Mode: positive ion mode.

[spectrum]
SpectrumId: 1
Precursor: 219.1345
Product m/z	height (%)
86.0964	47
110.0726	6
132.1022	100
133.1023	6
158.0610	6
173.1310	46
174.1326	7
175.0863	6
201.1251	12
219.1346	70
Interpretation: Tentatively Serylleucine, CC(C)CC(NC(=O)C(N)CO)C(=O)O or a related isomer (C9H18N2O4, [M+H]+). Likely class: Carboxylic acids and derivatives. This scan alone may not settle the call. (p = 0.54). Elutes at 0.6 min.
Candidates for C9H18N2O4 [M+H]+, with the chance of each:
- Serylleucine, CC(C)CC(NC(=O)C(N)CO)C(=O)O: 0.54
- Ser-Ile, CCC(C)C(NC(=O)C(N)CO)C(=O)O: 0.07
- not listed: 0.39
Assigned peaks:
- 86.0964 C5H12N+
- 132.1022 C6H14NO2+ (C3H5NO2 lost)
- 219.1346 C9H19N2O4+ (precursor)

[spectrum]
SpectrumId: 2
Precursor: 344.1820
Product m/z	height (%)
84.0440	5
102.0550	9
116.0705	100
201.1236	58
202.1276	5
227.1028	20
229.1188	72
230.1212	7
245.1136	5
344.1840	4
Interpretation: Tentatively Val-Glu-Pro, CC(C)C(N)C(=O)NC(CCC(=O)O)C(=O)N1CCCC1C(=O)O or a related isomer (C15H25N3O6, [M+H]+). Likely class: Carboxylic acids and derivatives. (p = 0.65). Elutes at 0.6 min.
Candidates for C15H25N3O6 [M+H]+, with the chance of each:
- Val-Glu-Pro, CC(C)C(N)C(=O)NC(CCC(=O)O)C(=O)N1CCCC1C(=O)O: 0.65
- Glu-Val-Pro, CC(C)C(NC(=O)C(N)CCC(=O)O)C(=O)N1CCCC1C(=O)O: 0.07
- not listed: 0.28
Assigned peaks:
- 84.0440 C4H6NO+
- 102.0550 C4H8NO2+
- 116.0705 C5H10NO2+
- 201.1236 C9H17N2O3+
- 227.1028 C10H15N2O4+
- 229.1188 C10H17N2O4+
- 245.1136 C10H17N2O5+ (C5H9NO lost)
- 344.1840 C15H26N3O6+ (precursor)

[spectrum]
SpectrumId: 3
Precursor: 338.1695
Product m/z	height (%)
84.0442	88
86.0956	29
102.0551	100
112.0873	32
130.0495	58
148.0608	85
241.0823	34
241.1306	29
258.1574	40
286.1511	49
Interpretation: Low-mass fragments fit 130.0495 C5H8NO3+, 102.0551 C4H8NO2+, 86.0956 C5H12N+, 84.0442 C4H6NO+. Often a marker: 86.0956 (leucine or isoleucine immonium), 84.0442 (glutamate or glutamine fragment); isomers are possible. No formula scored well. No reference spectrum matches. Elutes at 0.6 min.

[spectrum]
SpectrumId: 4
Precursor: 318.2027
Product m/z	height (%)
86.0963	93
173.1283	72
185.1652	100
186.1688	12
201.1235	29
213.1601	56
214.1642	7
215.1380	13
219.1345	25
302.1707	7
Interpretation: Tentatively Ile-Ser-Val, CCC(C)C(N)C(=O)NC(CO)C(=O)NC(C(=O)O)C(C)C or a related isomer (C14H27N3O5, [M+H]+). (p = 0.50). Elutes at 0.6 min.
Assigned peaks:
- 86.0963 C5H12N+
- 173.1283 C8H17N2O2+
- 185.1652 C10H21N2O+
- 201.1235 C9H17N2O3+
- 213.1601 C11H21N2O2+
- 215.1380 C10H19N2O3+
- 219.1345 C9H19N2O4+ (C5H9NO lost)
- 302.1707 C13H24N3O5+ (CH4 lost)

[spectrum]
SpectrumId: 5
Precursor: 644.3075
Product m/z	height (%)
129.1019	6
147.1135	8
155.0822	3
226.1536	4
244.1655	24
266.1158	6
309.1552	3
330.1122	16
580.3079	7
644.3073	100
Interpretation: Best ion formula, uncertain: C27H46N7O9S+. (p = 0.68). Elutes at 0.6 min.
Assigned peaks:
- 129.1019 C6H13N2O+
- 147.1135 C6H15N2O2+
- 155.0822 C7H11N2O2+
- 226.1536 C9H18N6O+•
- 244.1655 C11H22N3O3+
- 580.3079 C26H42N7O8+ (CH4OS lost)
- 644.3073 C27H46N7O9S+ (precursor)

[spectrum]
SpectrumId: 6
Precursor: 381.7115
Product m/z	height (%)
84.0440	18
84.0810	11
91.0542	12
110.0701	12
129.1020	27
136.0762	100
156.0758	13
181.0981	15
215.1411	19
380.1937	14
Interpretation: Low-mass fragments fit 136.0762 C8H10NO+, 91.0542 C7H7+, 84.0810 C5H10N+, 84.0440 C4H6NO+. Often a marker: 136.0762 (tyrosine immonium), 84.0440 (glutamate or glutamine fragment); isomers are possible. No formula scored well. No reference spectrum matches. Elutes at 0.7 min.

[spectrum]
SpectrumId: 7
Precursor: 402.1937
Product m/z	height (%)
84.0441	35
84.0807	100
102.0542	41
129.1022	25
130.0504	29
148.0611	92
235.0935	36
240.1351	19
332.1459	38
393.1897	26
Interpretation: Low-mass fragments fit 130.0504 C5H8NO3+, 102.0542 C4H8NO2+, 84.0807 C5H10N+, 84.0441 C4H6NO+. Often a marker: 84.0807 (lysine or pipecolate immonium), 84.0441 (glutamate or glutamine fragment); isomers are possible. No formula scored well. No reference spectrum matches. Elutes at 0.7 min.

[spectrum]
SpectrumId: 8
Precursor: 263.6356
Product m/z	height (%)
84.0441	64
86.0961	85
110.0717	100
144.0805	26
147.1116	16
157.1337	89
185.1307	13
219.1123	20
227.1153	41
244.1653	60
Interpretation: No formula scored well. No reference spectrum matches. Elutes at 0.8 min.

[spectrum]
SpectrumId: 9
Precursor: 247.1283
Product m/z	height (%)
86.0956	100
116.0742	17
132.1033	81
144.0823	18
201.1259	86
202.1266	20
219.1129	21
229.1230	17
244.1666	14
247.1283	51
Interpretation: Composition C10H19N2O5+; not identified further. This scan alone may not settle the call. Elutes at 0.8 min.

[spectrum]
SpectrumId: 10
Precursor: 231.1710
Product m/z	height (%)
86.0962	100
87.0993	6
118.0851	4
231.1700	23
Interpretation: Tentatively H-Ile-Val-OH, CCC(C)C(N)C(=O)NC(C(=O)O)C(C)C or a related isomer (C11H22N2O3, [M+H]+). Likely class: Carboxylic acids and derivatives. (p = 0.51). Elutes at 0.8 min.
Candidates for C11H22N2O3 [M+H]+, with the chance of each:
- H-Ile-Val-OH, CCC(C)C(N)C(=O)NC(C(=O)O)C(C)C: 0.51
- Leucylvaline, CC(C)CC(N)C(=O)NC(C(=O)O)C(C)C: 0.06
- not listed: 0.43
Assigned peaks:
- 86.0962 C5H12N+
- 231.1700 C11H23N2O3+ (precursor)

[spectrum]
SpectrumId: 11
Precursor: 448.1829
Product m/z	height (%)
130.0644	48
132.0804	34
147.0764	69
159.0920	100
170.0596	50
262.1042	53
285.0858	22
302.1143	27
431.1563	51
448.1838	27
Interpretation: [M+H]+ of C20H25N5O7; probably NC(=O)CCC(NC(=O)C(CC(=O)O)NC(=O)C(N)Cc1c[nH]c2ccccc12)C(=O)O or a near isomer. (p = 0.71). Elutes at 0.8 min.
Candidates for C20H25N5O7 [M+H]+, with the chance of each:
- NC(=O)CCC(NC(=O)C(CC(=O)O)NC(=O)C(N)Cc1c[nH]c2ccccc12)C(=O)O: 0.71
- not listed: 0.29
Assigned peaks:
- 130.0644 C9H8N+
- 132.0804 C9H10N+
- 147.0764 C5H11N2O3+
- 159.0920 C10H11N2+
- 170.0596 C11H8NO+
- 262.1042 C9H16N3O6+
- 302.1143 C15H16N3O4+
- 431.1563 C20H23N4O7+ (NH3 lost)
- 448.1838 C20H26N5O7+ (precursor)

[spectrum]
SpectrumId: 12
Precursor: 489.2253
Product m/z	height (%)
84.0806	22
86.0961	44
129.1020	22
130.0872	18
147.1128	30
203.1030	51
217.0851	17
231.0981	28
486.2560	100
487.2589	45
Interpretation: Low-mass fragments fit 147.1128 C6H15N2O2+, 130.0872 C6H12NO2+, 86.0961 C5H12N+, 84.0806 C5H10N+. Often a marker: 86.0961 (leucine or isoleucine immonium), 84.0806 (lysine or pipecolate immonium); isomers are possible. No formula scored well. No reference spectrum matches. Elutes at 0.8 min.

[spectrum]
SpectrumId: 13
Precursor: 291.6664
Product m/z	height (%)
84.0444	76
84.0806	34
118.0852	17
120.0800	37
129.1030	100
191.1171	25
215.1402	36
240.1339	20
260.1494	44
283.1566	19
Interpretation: Low-mass fragments fit 84.0806 C5H10N+, 84.0444 C4H6NO+. Often a marker: 84.0806 (lysine or pipecolate immonium), 84.0444 (glutamate or glutamine fragment); isomers are possible. No formula scored well. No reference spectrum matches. Elutes at 0.9 min.

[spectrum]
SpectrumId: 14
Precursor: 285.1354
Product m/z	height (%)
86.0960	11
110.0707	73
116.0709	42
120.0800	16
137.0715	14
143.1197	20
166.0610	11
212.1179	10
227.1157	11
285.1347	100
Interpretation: Tentatively CYCLO(-HIS-PHE), O=C1NC(Cc2cnc[nH]2)C(=O)NC1Cc1ccccc1 or a related isomer (C15H16N4O2, [M+H]+). Likely class: Carboxylic acids and derivatives. (p = 0.59). Elutes at 0.9 min.
Candidates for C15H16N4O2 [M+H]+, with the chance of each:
- CYCLO(-HIS-PHE), O=C1NC(Cc2cnc[nH]2)C(=O)NC1Cc1ccccc1: 0.59
- not listed: 0.41
Assigned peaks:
- 86.0960 C5H12N+
- 110.0707 C5H8N3+
- 116.0709 C5H10NO2+
- 120.0800 C8H10N+
- 137.0715 C7H9N2O+
- 166.0610 C7H8N3O2+
- 212.1179 C13H14N3+ (C2H3NO2 lost)
- 285.1347 C15H17N4O2+ (precursor)

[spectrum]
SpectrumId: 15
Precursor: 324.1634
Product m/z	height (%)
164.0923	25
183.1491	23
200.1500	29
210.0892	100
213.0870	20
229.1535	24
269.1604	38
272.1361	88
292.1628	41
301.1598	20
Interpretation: No formula scored well. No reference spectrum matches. Elutes at 0.9 min.

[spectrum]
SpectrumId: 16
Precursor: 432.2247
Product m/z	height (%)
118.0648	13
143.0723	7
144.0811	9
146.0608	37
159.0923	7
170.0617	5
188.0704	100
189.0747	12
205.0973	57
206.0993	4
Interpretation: Tentatively CC(C)CC(NC(=O)C(N)CC(N)=O)C(=O)NC(Cc1c[nH]c2ccccc12)C(=O)O or a related isomer (C21H29N5O5, [M+H]+). Likely class: Polypeptides. (p = 0.52). Elutes at 0.9 min.
Candidates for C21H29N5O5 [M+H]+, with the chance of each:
- CC(C)CC(NC(=O)C(N)CC(N)=O)C(=O)NC(Cc1c[nH]c2ccccc12)C(=O)O: 0.23
- CCC(C)C(NC(=O)C(N)CC(N)=O)C(=O)NC(Cc1c[nH]c2ccccc12)C(=O)O: 0.07
- not listed: 0.70
Assigned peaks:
- 118.0648 C8H8N+
- 144.0811 C10H10N+
- 146.0608 C9H8NO+
- 159.0923 C10H11N2+
- 188.0704 C11H10NO2+
- 205.0973 C11H13N2O2+

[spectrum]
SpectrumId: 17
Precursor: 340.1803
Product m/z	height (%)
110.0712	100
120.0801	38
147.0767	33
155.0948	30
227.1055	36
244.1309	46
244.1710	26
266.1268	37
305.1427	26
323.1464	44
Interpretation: Losses from the precursor: H2O + NH3 to 305.1427. No formula scored well. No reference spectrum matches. Elutes at 0.9 min.

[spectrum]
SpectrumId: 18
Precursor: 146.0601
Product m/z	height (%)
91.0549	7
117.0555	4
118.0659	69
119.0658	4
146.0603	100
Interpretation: Composition C9H8NO+; not identified further. This scan alone may not settle the call. (p = 0.93). Elutes at 1.0 min.
Assigned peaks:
- 91.0549 C7H7+ (C2HNO lost)
- 118.0659 C8H8N+ (CO lost)
- 146.0603 C9H8NO+ (precursor)

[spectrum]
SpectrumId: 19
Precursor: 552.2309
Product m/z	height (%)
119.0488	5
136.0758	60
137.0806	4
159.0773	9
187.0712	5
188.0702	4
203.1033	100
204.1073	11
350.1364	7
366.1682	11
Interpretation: Tentatively CC(NC(=O)C(N)CC(=O)O)C(=O)NC(Cc1ccc(O)cc1)C(=O)N1CCCC1C(=O)NC(CO)C(=O)O or a related isomer (C24H33N5O10, [M+H]+). (p = 0.55). Elutes at 1.0 min.
Candidates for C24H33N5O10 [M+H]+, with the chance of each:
- CC(NC(=O)C(N)CC(=O)O)C(=O)NC(Cc1ccc(O)cc1)C(=O)N1CCCC1C(=O)NC(CO)C(=O)O: 0.55
- not listed: 0.45
Assigned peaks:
- 119.0488 C8H7O+
- 136.0758 C8H10NO+
- 159.0773 C6H11N2O3+
- 187.0712 C7H11N2O4+
- 188.0702 C11H10NO2+
- 203.1033 C8H15N2O4+
- 350.1364 C16H20N3O6+

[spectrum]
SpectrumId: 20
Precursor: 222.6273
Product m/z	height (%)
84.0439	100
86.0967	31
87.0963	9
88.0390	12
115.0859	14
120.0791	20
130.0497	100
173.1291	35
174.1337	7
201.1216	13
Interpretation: No formula scored well. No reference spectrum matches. Elutes at 1.0 min.

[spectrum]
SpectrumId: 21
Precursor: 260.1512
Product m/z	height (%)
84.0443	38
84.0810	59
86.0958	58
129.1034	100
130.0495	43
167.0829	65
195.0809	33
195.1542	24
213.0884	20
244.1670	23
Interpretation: Best ion formula, uncertain: C12H22NO5+. This spectrum alone may not be enough to confirm it. Much of the strong signal is not assigned to this ion. Elutes at 1.0 min.

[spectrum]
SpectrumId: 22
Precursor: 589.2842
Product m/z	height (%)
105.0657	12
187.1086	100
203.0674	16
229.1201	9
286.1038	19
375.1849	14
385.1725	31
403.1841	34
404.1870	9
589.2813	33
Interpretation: Ion C24H41N6O11+, likely [M+H]+ of C24H40N6O11; structure open. Likely class: Carboxylic acids and derivatives. (p = 0.90). Elutes at 1.0 min.
Candidates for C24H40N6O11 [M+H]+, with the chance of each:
- CC(NC(=O)C1CCCN1C(=O)C(NC(=O)C(NC(=O)C(CC(=O)O)NC(=O)C(N)CO)C(C)O)C(C)C)C(=O)O (in silico): 0.11
- not listed: 0.89
Assigned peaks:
- 105.0657 C3H9N2O2+
- 187.1086 C8H15N2O3+
- 286.1038 C11H16N3O6+
- 403.1841 C16H27N4O8+
- 589.2813 C24H41N6O11+ (precursor)

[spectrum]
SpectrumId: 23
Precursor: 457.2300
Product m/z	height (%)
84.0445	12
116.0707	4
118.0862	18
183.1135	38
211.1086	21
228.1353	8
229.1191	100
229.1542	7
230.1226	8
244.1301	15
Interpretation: Tentatively Pyroglutamylvaline, CC(C)C(NC(=O)C1CCC(=O)N1)C(=O)O or a related isomer (C10H16N2O4, [2M+H]+). Likely class: Carboxylic acids and derivatives. This ion alone may not settle the call. (p = 0.54). Elutes at 1.0 min.
Assigned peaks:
- 84.0445 C4H6NO+
- 116.0707 C5H10NO2+
- 118.0862 C5H12NO2+
- 183.1135 C9H15N2O2+
- 211.1086 C10H15N2O3+
- 228.1353 C10H18N3O3+
- 229.1191 C10H17N2O4+
- 229.1542 C11H21N2O3+
- 244.1301 C10H18N3O4+

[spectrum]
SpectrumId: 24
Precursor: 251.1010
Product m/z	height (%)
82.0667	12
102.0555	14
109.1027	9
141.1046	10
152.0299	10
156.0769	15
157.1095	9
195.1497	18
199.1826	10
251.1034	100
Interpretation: Low-mass fragments fit 102.0555 C4H8NO2+. No formula scored well. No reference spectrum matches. Elutes at 1.0 min.

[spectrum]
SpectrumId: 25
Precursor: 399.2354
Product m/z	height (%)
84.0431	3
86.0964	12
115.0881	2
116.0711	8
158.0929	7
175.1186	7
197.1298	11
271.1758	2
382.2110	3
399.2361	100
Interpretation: [M+H]+ of C17H30N6O5; probably Pyroglutamylisoleucylarginine, CCC(C)C(NC(=O)C1CCC(=O)N1)C(=O)NC(CCCN=C(N)N)C(=O)O or a near isomer. Likely class: Polypeptides. (p = 0.82). Elutes at 1.0 min.
Candidates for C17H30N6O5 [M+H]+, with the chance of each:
- CC(C)CC(NC(=O)C1CCC(=O)N1)C(=O)NC(CCCN=C(N)N)C(=O)O: 0.13
- Pyroglutamylisoleucylarginine, CCC(C)C(NC(=O)C1CCC(=O)N1)C(=O)NC(CCCN=C(N)N)C(=O)O: 0.08
- not listed: 0.79
Assigned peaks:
- 86.0964 C5H12N+
- 116.0711 C5H10NO2+
- 158.0929 C6H12N3O2+
- 175.1186 C6H15N4O2+
- 197.1298 C10H17N2O2+
- 271.1758 C12H23N4O3+
- 382.2110 C17H28N5O5+ (NH3 lost)
- 399.2361 C17H31N6O5+ (precursor)

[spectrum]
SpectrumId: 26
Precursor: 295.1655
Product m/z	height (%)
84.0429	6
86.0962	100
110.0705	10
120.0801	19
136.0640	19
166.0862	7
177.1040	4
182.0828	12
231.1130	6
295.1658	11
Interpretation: [M+H]+ of C15H22N2O4; probably H-Leu-Tyr-OH, CC(C)CC(N)C(=O)NC(Cc1ccc(O)cc1)C(=O)O or a near isomer. Likely class: Carboxylic acids and derivatives. (p = 0.78). Elutes at 1.1 min.
Candidates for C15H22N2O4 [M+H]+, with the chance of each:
- H-Leu-Tyr-OH, CC(C)CC(N)C(=O)NC(Cc1ccc(O)cc1)C(=O)O: 0.20
- Ile-Tyr, CCC(C)C(N)C(=O)NC(Cc1ccc(O)cc1)C(=O)O: 0.10
- not listed: 0.70
Assigned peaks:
- 86.0962 C5H12N+
- 120.0801 C8H10N+
- 136.0640 C7H8N2O+•
- 166.0862 C9H12NO2+
- 231.1130 C13H15N2O2+ (C2H8O2 lost)
- 295.1658 C15H23N2O4+ (precursor)

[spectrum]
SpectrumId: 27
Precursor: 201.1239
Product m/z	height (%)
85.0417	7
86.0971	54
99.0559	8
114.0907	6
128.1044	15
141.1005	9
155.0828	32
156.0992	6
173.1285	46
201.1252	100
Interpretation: Ion C9H17N2O3+, likely [M+H]+ of C9H16N2O3; structure open. Likely class: Carboxylic acids and derivatives. This scan alone may not settle the call. (p = 0.89). Elutes at 1.1 min.
Candidates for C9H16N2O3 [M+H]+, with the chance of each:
- CC(C)CC1N=C(O)C(CO)N=C1O: 0.30
- Cyclo-(Ile-Ser), CCC(C)C1NC(=O)C(CO)NC1=O: 0.24
- not listed: 0.46
Assigned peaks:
- 86.0971 C5H12N+
- 99.0559 C4H7N2O+
- 114.0907 C6H12NO+ (C3H5NO2 lost)
- 173.1285 C8H17N2O2+ (CO lost)
- 201.1252 C9H17N2O3+ (precursor)

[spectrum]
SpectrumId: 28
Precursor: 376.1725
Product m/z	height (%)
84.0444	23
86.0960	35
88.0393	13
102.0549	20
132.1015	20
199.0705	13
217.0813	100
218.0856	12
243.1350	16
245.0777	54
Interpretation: Tentatively Asp-Ile-Glu, CCC(C)C(NC(=O)C(N)CC(=O)O)C(=O)NC(CCC(=O)O)C(=O)O or a related isomer (C15H25N3O8, [M+H]+). Likely class: Polypeptides. (p = 0.50). Elutes at 1.1 min.
Assigned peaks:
- 84.0444 C4H6NO+
- 86.0960 C5H12N+
- 88.0393 C3H6NO2+
- 102.0549 C4H8NO2+
- 132.1015 C6H14NO2+
- 199.0705 C8H11N2O4+
- 217.0813 C8H13N2O5+
- 243.1350 C11H19N2O4+
- 245.0777 C9H13N2O6+

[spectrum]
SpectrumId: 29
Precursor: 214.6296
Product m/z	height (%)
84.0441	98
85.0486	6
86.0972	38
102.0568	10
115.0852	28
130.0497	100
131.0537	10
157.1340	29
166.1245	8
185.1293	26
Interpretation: No formula scored well. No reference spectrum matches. Elutes at 1.1 min.

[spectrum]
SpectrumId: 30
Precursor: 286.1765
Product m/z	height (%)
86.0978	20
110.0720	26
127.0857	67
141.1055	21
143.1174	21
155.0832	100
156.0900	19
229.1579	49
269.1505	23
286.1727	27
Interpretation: Ion C13H24N3O4+, likely [M+H]+ of C13H23N3O4; structure open. Much of the strong signal is not assigned to this ion. Elutes at 1.1 min.

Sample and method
Organism or sample type: Escherichia coli
Mass spectrometer: maXis 4G
Preparation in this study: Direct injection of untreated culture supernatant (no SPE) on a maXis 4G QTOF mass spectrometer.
Extract: untreated, no SPE
Method: direct injection, maXis 4G
Setting: American Gut bloom isolates
Material: culture supernatant
Data set: AMG Bloom Attack untreated supernatant
Accession: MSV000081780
